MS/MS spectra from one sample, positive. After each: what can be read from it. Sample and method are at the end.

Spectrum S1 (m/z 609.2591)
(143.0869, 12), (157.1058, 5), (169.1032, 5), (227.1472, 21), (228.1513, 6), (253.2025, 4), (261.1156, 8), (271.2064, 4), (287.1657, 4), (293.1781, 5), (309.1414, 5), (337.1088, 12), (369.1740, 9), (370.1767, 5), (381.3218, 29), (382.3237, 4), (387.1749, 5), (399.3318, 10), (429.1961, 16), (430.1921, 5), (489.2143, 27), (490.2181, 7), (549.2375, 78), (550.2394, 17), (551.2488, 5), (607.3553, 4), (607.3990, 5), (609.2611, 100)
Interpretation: Ion C28H42NaO13+, likely [M+Na]+ of C28H42O13; structure open. A better scan would help confirm this. Retention 5.3 min.
Peaks: 143.0869 C11H11+; 169.1032 C13H13+; 227.1472 C16H19O+; 261.1156 C15H17O4+; 293.1781 C17H25O4+; 337.1088 C11H22NaO10+; 609.2611 precursor

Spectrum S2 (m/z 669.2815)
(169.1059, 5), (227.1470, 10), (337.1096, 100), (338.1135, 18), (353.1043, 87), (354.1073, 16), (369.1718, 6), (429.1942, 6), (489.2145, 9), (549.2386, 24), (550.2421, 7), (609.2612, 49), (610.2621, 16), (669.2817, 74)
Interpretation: Ion formula probably C30H46NaO15+. Retention 5.3 min.
Peaks: 227.1470 C16H19O+; 369.1718 C20H26NaO5+; 429.1942 C22H30NaO7+; 489.2145 C24H34NaO9+ (C6H12O6 lost); 669.2817 precursor

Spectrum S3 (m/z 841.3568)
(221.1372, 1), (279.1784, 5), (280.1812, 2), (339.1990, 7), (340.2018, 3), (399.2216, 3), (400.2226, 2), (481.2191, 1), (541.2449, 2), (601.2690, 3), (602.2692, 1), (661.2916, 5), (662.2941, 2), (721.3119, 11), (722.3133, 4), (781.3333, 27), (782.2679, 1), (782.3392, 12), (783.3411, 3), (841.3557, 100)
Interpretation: Mass differences fit C2H4O2 to 781.3333, C6H12O6 to 661.2916. No formula scored well. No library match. Retention 5.7 min.

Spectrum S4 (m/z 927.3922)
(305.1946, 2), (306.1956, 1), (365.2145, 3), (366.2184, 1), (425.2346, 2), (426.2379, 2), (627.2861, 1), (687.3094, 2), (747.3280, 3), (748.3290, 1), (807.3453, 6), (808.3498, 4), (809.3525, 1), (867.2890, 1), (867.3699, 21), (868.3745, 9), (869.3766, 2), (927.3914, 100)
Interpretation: Mass differences fit C2H4O2 to 867.3699, C6H12O6 to 747.3280. No formula scored well. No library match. Retention 5.9 min.

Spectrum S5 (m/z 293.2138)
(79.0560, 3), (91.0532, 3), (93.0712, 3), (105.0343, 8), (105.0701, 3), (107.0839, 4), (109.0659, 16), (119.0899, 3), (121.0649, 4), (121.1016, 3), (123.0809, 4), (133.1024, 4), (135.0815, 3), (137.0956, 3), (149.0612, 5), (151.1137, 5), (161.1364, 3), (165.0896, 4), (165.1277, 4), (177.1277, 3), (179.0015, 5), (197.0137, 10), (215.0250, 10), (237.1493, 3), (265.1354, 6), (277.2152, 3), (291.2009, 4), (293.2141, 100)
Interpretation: Ion formula C18H29O3+; adduct and structure open. A better scan would help confirm this. Retention 6.1 min.
Peaks: 79.0560 C6H7+; 91.0532 C7H7+; 93.0712 C7H9+; 105.0343 C7H5O+ (C11H24O2 lost); 105.0701 C8H9+ (C10H20O3 lost); 109.0659 C7H9O+ (C11H20O2 lost); 121.0649 C8H9O+ (C10H20O2 lost); 121.1016 C9H13+ (C9H16O3 lost); 123.0809 C8H11O+ (C10H18O2 lost); 133.1024 C10H13+ (C8H16O3 lost); 135.0815 C9H11O+ (C9H18O2 lost); 137.0956 C9H13O+ (C9H16O2 lost); 149.0612 C9H9O2+ (C9H20O lost); 151.1137 C10H15O+ (C8H14O2 lost); 165.1277 C11H17O+ (C7H12O2 lost); 177.1277 C12H17O+ (C6H12O2 lost); 237.1493 C14H21O3+ (C4H8 lost); 293.2141 precursor

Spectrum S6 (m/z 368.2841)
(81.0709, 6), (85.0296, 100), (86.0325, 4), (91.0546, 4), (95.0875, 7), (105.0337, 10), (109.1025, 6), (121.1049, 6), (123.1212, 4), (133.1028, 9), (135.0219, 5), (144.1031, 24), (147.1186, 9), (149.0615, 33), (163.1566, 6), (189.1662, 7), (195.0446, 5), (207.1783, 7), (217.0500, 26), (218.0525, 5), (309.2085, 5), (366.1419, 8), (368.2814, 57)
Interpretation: Ion formula probably C21H38NO4+. A better scan would help confirm this. Retention 5.7 min.
Peaks: 81.0709 C6H9+; 85.0296 C4H5O2+; 91.0546 C7H7+; 95.0875 C7H11+; 105.0337 C7H5O+; 109.1025 C8H13+; 133.1028 C10H13+; 144.1031 C7H14NO2+; 147.1186 C11H15+; 149.0615 C9H9O2+; 189.1662 C14H21+ (C7H17NO4 lost); 207.1783 C14H23O+ (C7H15NO3 lost); 309.2085 C18H29O4+ (C3H9N lost); 368.2814 precursor

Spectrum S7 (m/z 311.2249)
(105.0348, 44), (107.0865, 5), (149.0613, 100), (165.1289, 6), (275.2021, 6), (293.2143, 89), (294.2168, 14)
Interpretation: Ion C18H31O4+, likely [M+H]+ of C18H30O4; structure open. Retention 6.2 min.
Peaks: 105.0348 C7H5O+; 107.0865 C8H11+; 149.0613 C9H9O2+ (C9H22O2 lost); 165.1289 C11H17O+ (C7H14O3 lost); 275.2021 C18H27O2+ (2 H2O lost); 293.2143 C18H29O3+ (H2O lost)

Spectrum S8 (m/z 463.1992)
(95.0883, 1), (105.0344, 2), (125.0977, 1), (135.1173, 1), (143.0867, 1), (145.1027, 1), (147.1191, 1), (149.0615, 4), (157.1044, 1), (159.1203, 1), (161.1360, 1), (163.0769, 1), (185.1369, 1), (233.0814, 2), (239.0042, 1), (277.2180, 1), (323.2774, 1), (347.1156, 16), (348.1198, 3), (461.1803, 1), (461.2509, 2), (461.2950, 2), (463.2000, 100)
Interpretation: Ion C22H32NaO9+, likely [M+Na]+ of C22H32O9; structure open. A better scan would help confirm this. Retention 5.3 min.
Peaks: 105.0344 C7H5O+; 125.0977 C8H13O+; 135.1173 C10H15+; 143.0867 C11H11+; 145.1027 C11H13+; 147.1191 C11H15+; 149.0615 C9H9O2+; 163.0769 C10H11O2+; 347.1156 C16H20NaO7+ (C6H12O2 lost); 463.2000 precursor

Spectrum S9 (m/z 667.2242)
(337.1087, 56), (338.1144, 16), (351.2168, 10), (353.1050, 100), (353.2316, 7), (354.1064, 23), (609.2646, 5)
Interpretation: Formula candidates: C31H39O16+ (score 0.59, explains 81%); C29H40NaO16+ (score 0.10, explains 84%). If right, neutral C31H38O16, [M+H]+. Assuming C31H39O16+: assigned ions: 353.1050 C20H17O6+, 337.1087 C20H17O5+. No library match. Retention 5.2 min.

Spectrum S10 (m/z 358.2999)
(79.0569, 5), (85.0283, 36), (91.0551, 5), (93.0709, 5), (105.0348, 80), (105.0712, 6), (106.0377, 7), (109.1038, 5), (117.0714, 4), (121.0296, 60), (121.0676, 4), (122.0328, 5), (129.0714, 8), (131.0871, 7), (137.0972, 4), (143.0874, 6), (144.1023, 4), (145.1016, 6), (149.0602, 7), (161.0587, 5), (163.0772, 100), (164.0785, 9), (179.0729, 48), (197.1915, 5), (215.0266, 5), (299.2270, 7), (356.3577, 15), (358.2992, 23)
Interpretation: Ion formula C20H40NO4+; adduct and structure open. Class: Fatty Acyls. A better scan would help confirm this. Retention 5.9 min.
Peaks: 85.0283 C4H5O2+; 91.0551 C7H7+; 93.0709 C7H9+; 105.0348 C7H5O+; 105.0712 C8H9+; 109.1038 C8H13+; 117.0714 C9H9+; 121.0296 C7H5O2+; 129.0714 C10H9+; 131.0871 C10H11+; 137.0972 C9H13O+; 143.0874 C11H11+; 144.1023 C7H14NO2+; 145.1016 C11H13+; 149.0602 C9H9O2+; 163.0772 C10H11O2+ (C10H29NO2 lost); 197.1915 C13H25O+ (C7H15NO3 lost); 299.2270 C17H31O4+ (C3H9N lost); 358.2992 precursor

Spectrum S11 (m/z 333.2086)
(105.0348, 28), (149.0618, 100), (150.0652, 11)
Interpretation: Ion formula probably C20H29O4+. A better scan would help confirm this. Retention 5.6 min.
Peaks: 105.0348 C7H5O+; 149.0618 C9H9O2+ (C11H20O2 lost)

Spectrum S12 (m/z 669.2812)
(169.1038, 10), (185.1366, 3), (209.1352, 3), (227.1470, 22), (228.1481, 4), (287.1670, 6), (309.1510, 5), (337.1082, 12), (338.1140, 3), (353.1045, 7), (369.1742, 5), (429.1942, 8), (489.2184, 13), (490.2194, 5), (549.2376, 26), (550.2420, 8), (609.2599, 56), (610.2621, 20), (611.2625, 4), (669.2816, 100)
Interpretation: Ion formula probably C30H46NaO15+. Retention 5.3 min.
Peaks: 169.1038 C13H13+; 209.1352 C16H17+; 227.1470 C16H19O+; 429.1942 C22H30NaO7+; 669.2816 precursor

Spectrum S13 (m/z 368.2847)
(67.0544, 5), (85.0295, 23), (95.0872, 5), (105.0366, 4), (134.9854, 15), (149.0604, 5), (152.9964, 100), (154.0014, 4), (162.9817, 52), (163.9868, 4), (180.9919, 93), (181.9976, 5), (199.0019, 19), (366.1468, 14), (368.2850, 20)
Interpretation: Ion formula probably C21H38NO4+. A better scan would help confirm this. Much of the strong signal is not assigned to this ion. Retention 5.8 min.

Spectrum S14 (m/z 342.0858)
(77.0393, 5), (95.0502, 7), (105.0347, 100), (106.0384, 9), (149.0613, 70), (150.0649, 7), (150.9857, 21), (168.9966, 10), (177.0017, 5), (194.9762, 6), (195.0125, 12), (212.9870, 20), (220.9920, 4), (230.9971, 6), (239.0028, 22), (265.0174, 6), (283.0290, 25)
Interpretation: Formula candidates: C13H17N3O6P+ (score 0.24, explains 94%). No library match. Retention 6.0 min.

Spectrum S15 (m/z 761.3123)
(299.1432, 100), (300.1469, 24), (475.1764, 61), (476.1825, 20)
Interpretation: Ion formula probably C39H45N4O12+. Retention 5.5 min.
Candidates for C39H44N4O12 [M+H]+, with the chance of each: Bilirubin glucuronide, C=CC1=C(C)C(=Cc2[nH]c(Cc3[nH]c(C=C4NC(=O)C(C)=C4C=C)c(C)c3CCC(=O)O)c(CCC(=O)OC3OC(C(=O)O)C(O)C(O)C3O)c2C)NC1=O: 0.30; mono(glucosyluronic acid)bilirubin, C=CC1=C(C)C(=Cc2[nH]c(Cc3[nH]c(C=C4NC(=O)C(C)=C4C=C)c(C)c3CCC(=O)OC3OC(C(=O)O)C(O)C(O)C3O)c(CCC(=O)O)c2C)NC1=O: 0.12; C=CC1=C(C)C(=Cc2[nH]c(Cc3[nH]c(C=C4NC(=O)C(C)=C4C=C)c(C)c3CCC(=O)O)c(CCC(=O)OC3C(O)OC(C(=O)O)C(O)C3O)c2C)NC1=O: 0.08; other: 0.50

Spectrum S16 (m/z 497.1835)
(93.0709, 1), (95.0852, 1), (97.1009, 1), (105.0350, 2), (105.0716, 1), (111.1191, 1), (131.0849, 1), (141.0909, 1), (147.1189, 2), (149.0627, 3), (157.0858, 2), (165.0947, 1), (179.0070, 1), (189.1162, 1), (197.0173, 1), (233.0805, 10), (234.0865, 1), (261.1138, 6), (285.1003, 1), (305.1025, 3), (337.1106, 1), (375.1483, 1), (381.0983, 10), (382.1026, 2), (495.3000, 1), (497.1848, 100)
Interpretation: Ion C25H30NaO9+, likely [M+Na]+ of C25H30O9; structure open. Class: Benzene and substituted derivatives. Retention 5.6 min.
Peaks: 93.0709 C7H9+; 97.1009 C7H13+; 105.0350 C7H5O+; 105.0716 C8H9+; 111.1191 C8H15+; 147.1189 C11H15+; 285.1003 C13H17O7+; 381.0983 C19H18NaO7+ (C6H12O2 lost); 497.1848 precursor

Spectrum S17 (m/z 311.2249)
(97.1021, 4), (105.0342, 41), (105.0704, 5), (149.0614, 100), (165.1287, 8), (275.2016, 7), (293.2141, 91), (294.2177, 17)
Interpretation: Ion C18H31O4+, likely [M+H]+ of C18H30O4; structure open. Retention 6.3 min.
Peaks: 97.1021 C7H13+; 105.0342 C7H5O+; 105.0704 C8H9+; 149.0614 C9H9O2+ (C9H22O2 lost); 165.1287 C11H17O+ (C7H14O3 lost); 275.2016 C18H27O2+ (2 H2O lost); 293.2141 C18H29O3+ (H2O lost)

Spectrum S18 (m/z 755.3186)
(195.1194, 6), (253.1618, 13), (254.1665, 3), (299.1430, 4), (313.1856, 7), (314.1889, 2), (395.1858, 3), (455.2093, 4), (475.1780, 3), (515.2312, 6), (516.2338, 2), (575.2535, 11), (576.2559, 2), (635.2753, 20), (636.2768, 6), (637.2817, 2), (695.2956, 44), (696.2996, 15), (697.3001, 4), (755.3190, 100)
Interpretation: Ion formula probably C34H52NaO17+. Retention 5.5 min.
Peaks: 195.1194 C15H15+; 253.1618 C18H21O+; 475.1780 C19H32NaO12+; 755.3190 precursor

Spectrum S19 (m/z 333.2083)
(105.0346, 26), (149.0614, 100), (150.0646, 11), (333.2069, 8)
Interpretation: Ion formula probably C20H29O4+. A better scan would help confirm this. Retention 5.6 min.
Peaks: 105.0346 C7H5O+; 149.0614 C9H9O2+ (C11H20O2 lost); 333.2069 precursor

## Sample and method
Organism: Homo sapiens
Acquired on: maXis
Study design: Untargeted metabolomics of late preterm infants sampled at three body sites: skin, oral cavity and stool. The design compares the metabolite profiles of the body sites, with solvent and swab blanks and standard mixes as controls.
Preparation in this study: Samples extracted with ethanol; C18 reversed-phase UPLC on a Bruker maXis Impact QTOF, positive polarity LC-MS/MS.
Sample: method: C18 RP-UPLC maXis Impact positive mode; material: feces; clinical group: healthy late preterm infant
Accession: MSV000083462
